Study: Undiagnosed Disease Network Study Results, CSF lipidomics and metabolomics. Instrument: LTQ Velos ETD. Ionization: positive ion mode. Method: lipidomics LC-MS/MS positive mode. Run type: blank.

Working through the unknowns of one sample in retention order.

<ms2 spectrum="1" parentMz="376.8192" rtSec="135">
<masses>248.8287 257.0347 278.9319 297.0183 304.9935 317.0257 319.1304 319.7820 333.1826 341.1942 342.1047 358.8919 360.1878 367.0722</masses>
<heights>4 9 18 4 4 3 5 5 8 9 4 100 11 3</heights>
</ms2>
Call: Reads as inorganic or metal-containing ion. A better scan would help confirm this. Confidence 0.78.

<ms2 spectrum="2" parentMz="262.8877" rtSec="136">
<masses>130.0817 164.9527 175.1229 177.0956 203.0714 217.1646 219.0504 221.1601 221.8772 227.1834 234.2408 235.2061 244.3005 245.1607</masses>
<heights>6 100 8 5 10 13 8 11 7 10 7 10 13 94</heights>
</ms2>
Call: Reads as inorganic or metal-containing ion. A better scan would help confirm this. Confidence 0.77.

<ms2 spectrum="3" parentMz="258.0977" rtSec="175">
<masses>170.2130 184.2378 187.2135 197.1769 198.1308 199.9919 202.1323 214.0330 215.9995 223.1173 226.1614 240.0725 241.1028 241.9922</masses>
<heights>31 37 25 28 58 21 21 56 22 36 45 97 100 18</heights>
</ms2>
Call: No formula scored well. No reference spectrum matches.

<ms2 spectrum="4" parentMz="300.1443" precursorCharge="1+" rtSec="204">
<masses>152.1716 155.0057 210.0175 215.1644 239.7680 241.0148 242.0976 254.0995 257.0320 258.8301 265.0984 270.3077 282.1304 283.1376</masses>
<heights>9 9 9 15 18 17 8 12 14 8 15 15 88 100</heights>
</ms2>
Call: Tentative formulas, best first: C12H23NNaO6+ (35% of fragment height). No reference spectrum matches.

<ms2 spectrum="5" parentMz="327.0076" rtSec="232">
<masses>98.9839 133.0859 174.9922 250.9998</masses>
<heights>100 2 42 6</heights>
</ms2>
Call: Tentative composition C9H19Cl3O4P+. Confidence 0.80.
Structure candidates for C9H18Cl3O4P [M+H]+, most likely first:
Tris(2-chloropropyl) phosphate, CC(Cl)COP(=O)(OCC(C)Cl)OCC(C)Cl 39%
Tris(1-chloro-2-propyl)phosphate, CC(CCl)OP(=O)(OC(C)CCl)OC(C)CCl 17%
bis(1-chloropropan-2-yl) 2-chloropropyl phosphate, CC(Cl)COP(=O)(OC(C)CCl)OC(C)CCl 6%
1-chloropropan-2-yl bis(2-chloropropyl) phosphate, CC(Cl)COP(=O)(OCC(C)Cl)OC(C)CCl 4%
Tris(3-chloropropyl) phosphate, O=P(OCCCCl)(OCCCCl)OCCCCl 4%
none of these 30%

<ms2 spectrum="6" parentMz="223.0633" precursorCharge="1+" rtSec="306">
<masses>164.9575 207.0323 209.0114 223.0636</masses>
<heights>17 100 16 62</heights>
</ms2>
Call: Reads as siloxane background ion. Confidence 0.95.

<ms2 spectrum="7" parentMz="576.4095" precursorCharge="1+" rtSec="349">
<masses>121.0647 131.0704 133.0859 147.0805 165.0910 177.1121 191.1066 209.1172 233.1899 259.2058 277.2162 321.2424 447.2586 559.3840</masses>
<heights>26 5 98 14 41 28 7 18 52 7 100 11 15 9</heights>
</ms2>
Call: Tentatively Anapoe-X-114, CC(C)(C)CC(C)(C)c1ccc(OCCOCCOCCOCCOCCOCCOCCOCCO)cc1 (C30H54O9, [M+NH4]+). Class: Benzene and substituted derivatives. Confidence 0.61.
Structure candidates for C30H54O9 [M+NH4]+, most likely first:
Anapoe-X-114, CC(C)(C)CC(C)(C)c1ccc(OCCOCCOCCOCCOCCOCCOCCOCCO)cc1 61%
none of these 39%
Annotated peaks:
121.0647 C8H9O+
131.0704 C6H11O3+
133.0859 C6H13O3+
147.0805 C10H11O+
165.0910 C10H13O2+
177.1121 C8H17O4+
191.1066 C12H15O2+
209.1172 C12H17O3+
233.1899 C16H25O+
259.2058 C18H27O+
277.2162 C18H29O2+
447.2586 C22H39O9+
559.3840 C30H55O9+ loss of NH3

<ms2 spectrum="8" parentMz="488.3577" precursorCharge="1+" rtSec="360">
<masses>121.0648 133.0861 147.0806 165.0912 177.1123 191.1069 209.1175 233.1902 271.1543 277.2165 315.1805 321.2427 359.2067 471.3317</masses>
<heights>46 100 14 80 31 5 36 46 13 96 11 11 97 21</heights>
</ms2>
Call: [M+NH4]+ of C26H46O7, probably CC(C)(C)CC(C)(C)c1ccc(OCCOCCOCCOCCOCCOCCO)cc1. Class: Benzene and substituted derivatives. Confidence 0.73.
Structure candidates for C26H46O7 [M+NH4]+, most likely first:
CC(C)(C)CC(C)(C)c1ccc(OCCOCCOCCOCCOCCOCCO)cc1 73%
none of these 27%
Annotated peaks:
121.0648 C8H9O+
147.0806 C10H11O+
165.0912 C10H13O2+
191.1069 C12H15O2+
209.1175 C12H17O3+
233.1902 C16H25O+ from *CCOc1ccc(C(C)(C)CC(C)(C)C)cc1
271.1543 C14H23O5+
315.1805 C16H27O6+
359.2067 C18H31O7+ from *c1ccc(OCCOCCOCCOCCOCCOCCO)cc1
471.3317 C26H47O7+ loss of NH3
